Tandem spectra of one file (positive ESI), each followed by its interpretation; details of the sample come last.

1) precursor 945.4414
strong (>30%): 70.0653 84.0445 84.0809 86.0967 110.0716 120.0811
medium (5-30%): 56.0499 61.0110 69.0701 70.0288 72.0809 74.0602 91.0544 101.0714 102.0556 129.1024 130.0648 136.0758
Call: By mass alone: 130.0648 C9H8N+, 120.0811 C8H10N+, 102.0556 C4H8NO2+, 101.0714 C4H9N2O+, 91.0544 C7H7+, 86.0967 C5H12N+, 84.0809 C5H10N+, 84.0445 C4H6NO+, 74.0602 C3H8NO+, 72.0809 C4H10N+, 70.0653 C4H8N+, 70.0288 C3H4NO+, 69.0701 C5H9+, 56.0499 C3H6N+. Formula: undetermined. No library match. Elutes at 5.9 min.

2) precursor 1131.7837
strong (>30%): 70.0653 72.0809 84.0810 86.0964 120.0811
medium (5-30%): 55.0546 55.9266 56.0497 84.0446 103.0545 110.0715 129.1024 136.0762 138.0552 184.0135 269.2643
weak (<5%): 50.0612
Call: By mass alone: 136.0762 C8H10NO+, 120.0811 C8H10N+, 103.0545 C8H7+, 86.0964 C5H12N+, 84.0810 C5H10N+, 84.0446 C4H6NO+, 72.0809 C4H10N+, 70.0653 C4H8N+, 56.0497 C3H6N+, 55.0546 C4H7+. Formula: undetermined. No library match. Elutes at 5.9 min.

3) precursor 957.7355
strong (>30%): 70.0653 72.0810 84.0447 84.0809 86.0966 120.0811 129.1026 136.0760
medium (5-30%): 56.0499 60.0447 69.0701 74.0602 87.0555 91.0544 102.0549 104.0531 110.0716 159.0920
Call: By mass alone: 159.0920 C10H11N2+, 120.0811 C8H10N+, 102.0549 C4H8NO2+, 91.0544 C7H7+, 87.0555 C3H7N2O+, 86.0966 C5H12N+, 84.0809 C5H10N+, 84.0447 C4H6NO+, 74.0602 C3H8NO+, 72.0810 C4H10N+, 70.0653 C4H8N+, 69.0701 C5H9+, 60.0447 C2H6NO+, 56.0499 C3H6N+. Formula: undetermined. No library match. Elutes at 6.0 min.

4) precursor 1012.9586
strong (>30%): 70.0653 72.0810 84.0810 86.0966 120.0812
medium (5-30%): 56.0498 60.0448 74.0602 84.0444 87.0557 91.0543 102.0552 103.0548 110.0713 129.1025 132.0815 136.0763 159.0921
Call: By mass alone: 159.0921 C10H11N2+, 136.0763 C8H10NO+, 132.0815 C9H10N+, 120.0812 C8H10N+, 103.0548 C8H7+, 102.0552 C4H8NO2+, 91.0543 C7H7+, 87.0557 C3H7N2O+, 86.0966 C5H12N+, 84.0810 C5H10N+, 84.0444 C4H6NO+, 74.0602 C3H8NO+, 72.0810 C4H10N+, 70.0653 C4H8N+, 60.0448 C2H6NO+, 56.0498 C3H6N+. Formula: undetermined. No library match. Elutes at 6.0 min.

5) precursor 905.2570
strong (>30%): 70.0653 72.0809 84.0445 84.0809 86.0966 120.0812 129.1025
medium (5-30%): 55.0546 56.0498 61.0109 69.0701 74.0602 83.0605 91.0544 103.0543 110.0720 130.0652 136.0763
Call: By mass alone: 136.0763 C8H10NO+, 130.0652 C9H8N+, 120.0812 C8H10N+, 103.0543 C8H7+, 91.0544 C7H7+, 86.0966 C5H12N+, 84.0809 C5H10N+, 84.0445 C4H6NO+, 83.0605 C4H7N2+, 74.0602 C3H8NO+, 72.0809 C4H10N+, 70.0653 C4H8N+, 69.0701 C5H9+, 56.0498 C3H6N+, 55.0546 C4H7+. Formula: undetermined. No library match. Elutes at 6.0 min.

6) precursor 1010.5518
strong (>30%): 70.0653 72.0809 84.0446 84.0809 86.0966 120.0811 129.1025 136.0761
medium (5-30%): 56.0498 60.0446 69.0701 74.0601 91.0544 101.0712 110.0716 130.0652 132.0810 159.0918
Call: By mass alone: 159.0918 C10H11N2+, 132.0810 C9H10N+, 130.0652 C9H8N+, 120.0811 C8H10N+, 101.0712 C4H9N2O+, 91.0544 C7H7+, 86.0966 C5H12N+, 84.0809 C5H10N+, 84.0446 C4H6NO+, 74.0601 C3H8NO+, 72.0809 C4H10N+, 70.0653 C4H8N+, 69.0701 C5H9+, 60.0446 C2H6NO+, 56.0498 C3H6N+. Formula: undetermined. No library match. Elutes at 6.1 min.

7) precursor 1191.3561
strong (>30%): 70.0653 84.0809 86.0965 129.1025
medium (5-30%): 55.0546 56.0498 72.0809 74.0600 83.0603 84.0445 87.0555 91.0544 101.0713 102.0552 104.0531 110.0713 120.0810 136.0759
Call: By mass alone: 120.0810 C8H10N+, 102.0552 C4H8NO2+, 101.0713 C4H9N2O+, 91.0544 C7H7+, 87.0555 C3H7N2O+, 86.0965 C5H12N+, 84.0809 C5H10N+, 84.0445 C4H6NO+, 83.0603 C4H7N2+, 74.0600 C3H8NO+, 72.0809 C4H10N+, 70.0653 C4H8N+, 56.0498 C3H6N+, 55.0546 C4H7+. Formula: undetermined. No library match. Elutes at 6.1 min.

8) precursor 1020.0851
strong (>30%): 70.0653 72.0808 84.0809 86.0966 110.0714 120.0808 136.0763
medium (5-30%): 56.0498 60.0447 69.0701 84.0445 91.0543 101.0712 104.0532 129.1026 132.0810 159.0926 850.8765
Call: By mass alone: 136.0763 C8H10NO+, 132.0810 C9H10N+, 120.0808 C8H10N+, 101.0712 C4H9N2O+, 91.0543 C7H7+, 86.0966 C5H12N+, 84.0809 C5H10N+, 84.0445 C4H6NO+, 72.0808 C4H10N+, 70.0653 C4H8N+, 69.0701 C5H9+, 60.0447 C2H6NO+, 56.0498 C3H6N+. Formula: undetermined. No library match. Elutes at 6.2 min.

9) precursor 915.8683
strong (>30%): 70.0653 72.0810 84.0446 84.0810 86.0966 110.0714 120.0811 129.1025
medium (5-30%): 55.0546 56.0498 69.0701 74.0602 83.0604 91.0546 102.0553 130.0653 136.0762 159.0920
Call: By mass alone: 159.0920 C10H11N2+, 136.0762 C8H10NO+, 130.0653 C9H8N+, 120.0811 C8H10N+, 102.0553 C4H8NO2+, 91.0546 C7H7+, 86.0966 C5H12N+, 84.0810 C5H10N+, 84.0446 C4H6NO+, 83.0604 C4H7N2+, 74.0602 C3H8NO+, 72.0810 C4H10N+, 70.0653 C4H8N+, 69.0701 C5H9+, 56.0498 C3H6N+, 55.0546 C4H7+. Formula: undetermined. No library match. Elutes at 6.2 min.

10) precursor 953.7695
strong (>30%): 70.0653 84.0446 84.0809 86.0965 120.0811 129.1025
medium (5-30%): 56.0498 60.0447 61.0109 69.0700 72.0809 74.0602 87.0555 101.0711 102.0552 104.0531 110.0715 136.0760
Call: By mass alone: 120.0811 C8H10N+, 102.0552 C4H8NO2+, 101.0711 C4H9N2O+, 87.0555 C3H7N2O+, 86.0965 C5H12N+, 84.0809 C5H10N+, 84.0446 C4H6NO+, 74.0602 C3H8NO+, 72.0809 C4H10N+, 70.0653 C4H8N+, 69.0700 C5H9+, 60.0447 C2H6NO+, 56.0498 C3H6N+. Formula: undetermined. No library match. Elutes at 6.2 min.

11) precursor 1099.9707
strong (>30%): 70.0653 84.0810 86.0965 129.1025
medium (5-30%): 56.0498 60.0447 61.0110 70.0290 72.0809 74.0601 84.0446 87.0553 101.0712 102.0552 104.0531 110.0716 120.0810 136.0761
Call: By mass alone: 120.0810 C8H10N+, 102.0552 C4H8NO2+, 101.0712 C4H9N2O+, 87.0553 C3H7N2O+, 86.0965 C5H12N+, 84.0810 C5H10N+, 84.0446 C4H6NO+, 74.0601 C3H8NO+, 72.0809 C4H10N+, 70.0653 C4H8N+, 70.0290 C3H4NO+, 60.0447 C2H6NO+, 56.0498 C3H6N+. Formula: undetermined. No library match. Elutes at 6.2 min.

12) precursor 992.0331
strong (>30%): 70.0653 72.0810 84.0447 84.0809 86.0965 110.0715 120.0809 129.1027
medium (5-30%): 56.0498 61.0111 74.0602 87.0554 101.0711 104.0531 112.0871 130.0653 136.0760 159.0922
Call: By mass alone: 159.0922 C10H11N2+, 130.0653 C9H8N+, 120.0809 C8H10N+, 101.0711 C4H9N2O+, 87.0554 C3H7N2O+, 86.0965 C5H12N+, 84.0809 C5H10N+, 84.0447 C4H6NO+, 74.0602 C3H8NO+, 72.0810 C4H10N+, 70.0653 C4H8N+, 56.0498 C3H6N+. Formula: undetermined. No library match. Elutes at 6.3 min.

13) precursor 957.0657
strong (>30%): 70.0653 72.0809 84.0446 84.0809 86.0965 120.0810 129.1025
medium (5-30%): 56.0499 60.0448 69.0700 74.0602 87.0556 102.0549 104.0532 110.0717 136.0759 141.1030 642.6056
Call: By mass alone: 141.1030 C7H13N2O+, 120.0810 C8H10N+, 102.0549 C4H8NO2+, 87.0556 C3H7N2O+, 86.0965 C5H12N+, 84.0809 C5H10N+, 84.0446 C4H6NO+, 74.0602 C3H8NO+, 72.0809 C4H10N+, 70.0653 C4H8N+, 69.0700 C5H9+, 60.0448 C2H6NO+, 56.0499 C3H6N+. Formula: undetermined. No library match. Elutes at 6.4 min.

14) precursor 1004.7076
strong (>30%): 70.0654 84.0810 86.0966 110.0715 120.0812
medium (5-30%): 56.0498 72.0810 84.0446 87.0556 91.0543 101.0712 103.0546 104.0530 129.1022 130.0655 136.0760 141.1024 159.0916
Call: By mass alone: 159.0916 C10H11N2+, 130.0655 C9H8N+, 120.0812 C8H10N+, 103.0546 C8H7+, 101.0712 C4H9N2O+, 91.0543 C7H7+, 87.0556 C3H7N2O+, 86.0966 C5H12N+, 84.0810 C5H10N+, 84.0446 C4H6NO+, 72.0810 C4H10N+, 70.0654 C4H8N+, 56.0498 C3H6N+. Formula: undetermined. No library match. Elutes at 6.4 min.

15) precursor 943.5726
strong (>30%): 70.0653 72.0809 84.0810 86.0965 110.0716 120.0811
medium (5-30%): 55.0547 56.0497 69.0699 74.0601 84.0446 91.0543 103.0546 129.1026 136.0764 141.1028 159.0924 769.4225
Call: By mass alone: 141.1028 C7H13N2O+, 136.0764 C8H10NO+, 120.0811 C8H10N+, 103.0546 C8H7+, 91.0543 C7H7+, 86.0965 C5H12N+, 84.0810 C5H10N+, 84.0446 C4H6NO+, 74.0601 C3H8NO+, 72.0809 C4H10N+, 70.0653 C4H8N+, 69.0699 C5H9+, 56.0497 C3H6N+, 55.0547 C4H7+. Formula: undetermined. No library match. Elutes at 6.5 min.

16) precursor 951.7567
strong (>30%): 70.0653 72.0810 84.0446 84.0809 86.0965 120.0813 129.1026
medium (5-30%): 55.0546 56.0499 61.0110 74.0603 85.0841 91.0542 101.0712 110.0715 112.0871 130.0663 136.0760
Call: By mass alone: 130.0663 C9H8N+, 120.0813 C8H10N+, 101.0712 C4H9N2O+, 91.0542 C7H7+, 86.0965 C5H12N+, 84.0809 C5H10N+, 84.0446 C4H6NO+, 74.0603 C3H8NO+, 72.0810 C4H10N+, 70.0653 C4H8N+, 56.0499 C3H6N+, 55.0546 C4H7+. Formula: undetermined. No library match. Elutes at 6.5 min.

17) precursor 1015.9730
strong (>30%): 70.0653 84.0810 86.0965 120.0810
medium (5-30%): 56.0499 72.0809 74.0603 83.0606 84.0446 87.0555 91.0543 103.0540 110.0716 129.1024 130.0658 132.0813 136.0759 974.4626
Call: By mass alone: 132.0813 C9H10N+, 130.0658 C9H8N+, 120.0810 C8H10N+, 103.0540 C8H7+, 91.0543 C7H7+, 87.0555 C3H7N2O+, 86.0965 C5H12N+, 84.0810 C5H10N+, 84.0446 C4H6NO+, 83.0606 C4H7N2+, 74.0603 C3H8NO+, 72.0809 C4H10N+, 70.0653 C4H8N+, 56.0499 C3H6N+. Formula: undetermined. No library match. Elutes at 6.5 min.

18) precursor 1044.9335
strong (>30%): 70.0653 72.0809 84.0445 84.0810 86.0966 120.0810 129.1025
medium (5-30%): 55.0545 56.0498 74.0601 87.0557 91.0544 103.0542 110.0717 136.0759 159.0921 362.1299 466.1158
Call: By mass alone: 159.0921 C10H11N2+, 120.0810 C8H10N+, 103.0542 C8H7+, 91.0544 C7H7+, 87.0557 C3H7N2O+, 86.0966 C5H12N+, 84.0810 C5H10N+, 84.0445 C4H6NO+, 74.0601 C3H8NO+, 72.0809 C4H10N+, 70.0653 C4H8N+, 56.0498 C3H6N+, 55.0545 C4H7+. Formula: undetermined. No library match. Elutes at 6.6 min.

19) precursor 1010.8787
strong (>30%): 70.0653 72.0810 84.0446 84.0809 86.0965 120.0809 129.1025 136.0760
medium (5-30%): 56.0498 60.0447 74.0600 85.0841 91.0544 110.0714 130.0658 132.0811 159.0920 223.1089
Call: By mass alone: 159.0920 C10H11N2+, 132.0811 C9H10N+, 130.0658 C9H8N+, 120.0809 C8H10N+, 91.0544 C7H7+, 86.0965 C5H12N+, 84.0809 C5H10N+, 84.0446 C4H6NO+, 74.0600 C3H8NO+, 72.0810 C4H10N+, 70.0653 C4H8N+, 60.0447 C2H6NO+, 56.0498 C3H6N+. Formula: undetermined. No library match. Elutes at 6.6 min.

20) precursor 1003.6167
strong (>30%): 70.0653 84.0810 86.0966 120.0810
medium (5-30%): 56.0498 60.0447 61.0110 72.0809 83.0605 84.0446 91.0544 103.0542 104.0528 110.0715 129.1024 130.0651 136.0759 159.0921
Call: By mass alone: 159.0921 C10H11N2+, 130.0651 C9H8N+, 120.0810 C8H10N+, 103.0542 C8H7+, 91.0544 C7H7+, 86.0966 C5H12N+, 84.0810 C5H10N+, 84.0446 C4H6NO+, 83.0605 C4H7N2+, 72.0809 C4H10N+, 70.0653 C4H8N+, 60.0447 C2H6NO+, 56.0498 C3H6N+. Formula: undetermined. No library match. Elutes at 6.6 min.

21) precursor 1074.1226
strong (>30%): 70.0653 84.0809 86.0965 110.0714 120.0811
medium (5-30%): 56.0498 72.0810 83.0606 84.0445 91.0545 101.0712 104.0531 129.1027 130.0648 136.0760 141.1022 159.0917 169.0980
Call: By mass alone: 159.0917 C10H11N2+, 130.0648 C9H8N+, 120.0811 C8H10N+, 101.0712 C4H9N2O+, 91.0545 C7H7+, 86.0965 C5H12N+, 84.0809 C5H10N+, 84.0445 C4H6NO+, 83.0606 C4H7N2+, 72.0810 C4H10N+, 70.0653 C4H8N+, 56.0498 C3H6N+. Formula: undetermined. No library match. Elutes at 6.7 min.

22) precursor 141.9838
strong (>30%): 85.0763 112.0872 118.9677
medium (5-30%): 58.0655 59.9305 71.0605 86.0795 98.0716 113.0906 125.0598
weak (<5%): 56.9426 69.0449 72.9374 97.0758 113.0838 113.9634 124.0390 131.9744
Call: Formula: undetermined. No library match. Elutes at 6.7 min.

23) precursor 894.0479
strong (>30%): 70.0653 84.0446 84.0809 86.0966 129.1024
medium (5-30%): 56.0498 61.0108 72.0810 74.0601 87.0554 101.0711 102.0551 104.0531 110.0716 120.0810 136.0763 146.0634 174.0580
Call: By mass alone: 136.0763 C8H10NO+, 120.0810 C8H10N+, 102.0551 C4H8NO2+, 101.0711 C4H9N2O+, 87.0554 C3H7N2O+, 86.0966 C5H12N+, 84.0809 C5H10N+, 84.0446 C4H6NO+, 74.0601 C3H8NO+, 72.0810 C4H10N+, 70.0653 C4H8N+, 56.0498 C3H6N+. Formula: undetermined. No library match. Elutes at 6.8 min.

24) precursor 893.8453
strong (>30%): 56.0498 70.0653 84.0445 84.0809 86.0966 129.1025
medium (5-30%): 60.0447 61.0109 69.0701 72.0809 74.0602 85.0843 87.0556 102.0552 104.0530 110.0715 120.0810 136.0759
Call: By mass alone: 120.0810 C8H10N+, 102.0552 C4H8NO2+, 87.0556 C3H7N2O+, 86.0966 C5H12N+, 84.0809 C5H10N+, 84.0445 C4H6NO+, 74.0602 C3H8NO+, 72.0809 C4H10N+, 70.0653 C4H8N+, 69.0701 C5H9+, 60.0447 C2H6NO+, 56.0498 C3H6N+. Formula: undetermined. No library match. Elutes at 6.8 min.

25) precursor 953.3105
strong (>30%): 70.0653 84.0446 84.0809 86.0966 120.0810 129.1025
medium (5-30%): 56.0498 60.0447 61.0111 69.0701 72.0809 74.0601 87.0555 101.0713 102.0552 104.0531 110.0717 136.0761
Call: By mass alone: 120.0810 C8H10N+, 102.0552 C4H8NO2+, 101.0713 C4H9N2O+, 87.0555 C3H7N2O+, 86.0966 C5H12N+, 84.0809 C5H10N+, 84.0446 C4H6NO+, 74.0601 C3H8NO+, 72.0809 C4H10N+, 70.0653 C4H8N+, 69.0701 C5H9+, 60.0447 C2H6NO+, 56.0498 C3H6N+. Formula: undetermined. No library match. Elutes at 6.8 min.

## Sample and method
Organism or sample type: Mus musculus
Instrument: Q Exactive
Sample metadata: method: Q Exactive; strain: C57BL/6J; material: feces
Title: Hyperglycemic Gut Antibiotic Resilience
